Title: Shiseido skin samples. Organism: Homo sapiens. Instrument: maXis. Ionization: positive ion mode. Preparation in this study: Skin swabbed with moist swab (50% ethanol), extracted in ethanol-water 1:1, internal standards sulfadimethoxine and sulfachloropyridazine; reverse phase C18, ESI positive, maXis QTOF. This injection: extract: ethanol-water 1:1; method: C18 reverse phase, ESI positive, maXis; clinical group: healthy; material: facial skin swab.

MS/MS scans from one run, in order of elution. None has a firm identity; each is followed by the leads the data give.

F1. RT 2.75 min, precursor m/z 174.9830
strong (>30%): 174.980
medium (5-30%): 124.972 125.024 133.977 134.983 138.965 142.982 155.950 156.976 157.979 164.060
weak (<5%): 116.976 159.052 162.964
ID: Likely inorganic or metal-containing ion. A better scan would help confirm this. Estimated probability 0.75.

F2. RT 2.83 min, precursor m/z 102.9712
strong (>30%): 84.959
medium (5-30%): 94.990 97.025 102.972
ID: Likely inorganic or metal-containing ion. A better scan would help confirm this. Estimated probability 0.78.

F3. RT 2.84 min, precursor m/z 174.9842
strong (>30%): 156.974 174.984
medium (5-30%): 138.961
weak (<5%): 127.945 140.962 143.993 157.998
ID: Likely inorganic or metal-containing ion. Estimated probability 0.80.

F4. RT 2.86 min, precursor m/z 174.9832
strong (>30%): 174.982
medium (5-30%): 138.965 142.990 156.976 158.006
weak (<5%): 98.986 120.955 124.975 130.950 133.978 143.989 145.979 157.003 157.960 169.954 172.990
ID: Likely inorganic or metal-containing ion. A better scan would help confirm this. Estimated probability 0.76.

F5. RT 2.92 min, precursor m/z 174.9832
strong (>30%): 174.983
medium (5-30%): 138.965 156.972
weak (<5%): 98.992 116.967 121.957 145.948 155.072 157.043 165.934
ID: Likely inorganic or metal-containing ion. A better scan would help confirm this. Estimated probability 0.78.

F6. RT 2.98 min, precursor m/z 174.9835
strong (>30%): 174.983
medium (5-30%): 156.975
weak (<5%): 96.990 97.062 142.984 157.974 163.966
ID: Likely inorganic or metal-containing ion. A better scan would help confirm this. Estimated probability 0.78.

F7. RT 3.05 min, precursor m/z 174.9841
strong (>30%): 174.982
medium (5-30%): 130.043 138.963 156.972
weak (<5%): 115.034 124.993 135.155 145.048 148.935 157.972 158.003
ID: Likely inorganic or metal-containing ion. A better scan would help confirm this. Estimated probability 0.78.

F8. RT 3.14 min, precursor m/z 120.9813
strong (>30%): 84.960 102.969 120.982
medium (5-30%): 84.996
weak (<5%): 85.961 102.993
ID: Likely inorganic or metal-containing ion. A better scan would help confirm this. Estimated probability 0.75.
